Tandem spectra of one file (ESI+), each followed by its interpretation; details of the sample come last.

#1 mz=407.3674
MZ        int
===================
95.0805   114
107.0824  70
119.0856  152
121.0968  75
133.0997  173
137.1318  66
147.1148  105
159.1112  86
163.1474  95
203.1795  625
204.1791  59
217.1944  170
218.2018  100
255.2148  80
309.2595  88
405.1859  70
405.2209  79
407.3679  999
Best ion formula, uncertain: C30H47+. (p = 0.86). tR 8.8 min.
Peaks: 119.0856 C9H11+; 137.1318 C10H17+; 163.1474 C12H19+; 203.1795 C15H23+; 217.1944 C16H25+; 218.2018 C16H26+•; 407.3679 C30H47+ (precursor)

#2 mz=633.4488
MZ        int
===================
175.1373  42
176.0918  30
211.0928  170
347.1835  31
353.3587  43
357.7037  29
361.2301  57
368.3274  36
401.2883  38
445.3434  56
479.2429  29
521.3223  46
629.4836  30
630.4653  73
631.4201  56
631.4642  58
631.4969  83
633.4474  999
Best ion formula, uncertain: C39H62NaO5+. This ion alone may not settle the call. tR 8.6 min.

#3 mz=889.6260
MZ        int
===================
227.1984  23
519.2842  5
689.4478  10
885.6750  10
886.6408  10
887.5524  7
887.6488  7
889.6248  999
Best ion formula, uncertain: C46H90NaO14+. This scan alone may not settle the call. tR 8.6 min.

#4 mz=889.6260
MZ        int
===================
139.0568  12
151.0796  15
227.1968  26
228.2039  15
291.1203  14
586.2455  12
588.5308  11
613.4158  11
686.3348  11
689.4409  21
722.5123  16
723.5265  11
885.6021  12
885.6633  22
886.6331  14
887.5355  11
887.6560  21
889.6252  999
Best ion formula, uncertain: C46H90NaO14+. This scan alone may not settle the call. tR 8.6 min.

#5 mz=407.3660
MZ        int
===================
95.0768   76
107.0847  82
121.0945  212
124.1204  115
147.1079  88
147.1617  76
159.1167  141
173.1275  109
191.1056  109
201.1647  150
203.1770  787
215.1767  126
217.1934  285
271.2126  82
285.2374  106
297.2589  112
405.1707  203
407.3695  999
By mass alone: 159.1167 C12H15+, 107.0847 C8H11+. tR 8.6 min.

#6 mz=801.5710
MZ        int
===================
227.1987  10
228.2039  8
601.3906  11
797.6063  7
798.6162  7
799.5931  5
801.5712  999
C42H82NaO12+; most likely C42H82O12 as [M+Na]+. No structure assigned. tR 8.7 min.

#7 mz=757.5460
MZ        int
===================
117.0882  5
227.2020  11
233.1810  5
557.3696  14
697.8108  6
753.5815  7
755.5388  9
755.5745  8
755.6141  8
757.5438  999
Best ion formula, uncertain: C40H78NaO11+. This ion alone may not settle the call. tR 8.8 min.

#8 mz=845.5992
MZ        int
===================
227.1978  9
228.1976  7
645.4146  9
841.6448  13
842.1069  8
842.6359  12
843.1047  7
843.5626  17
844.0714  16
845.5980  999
Best ion formula, uncertain: C44H86NaO13+. This scan alone may not settle the call. tR 8.7 min.
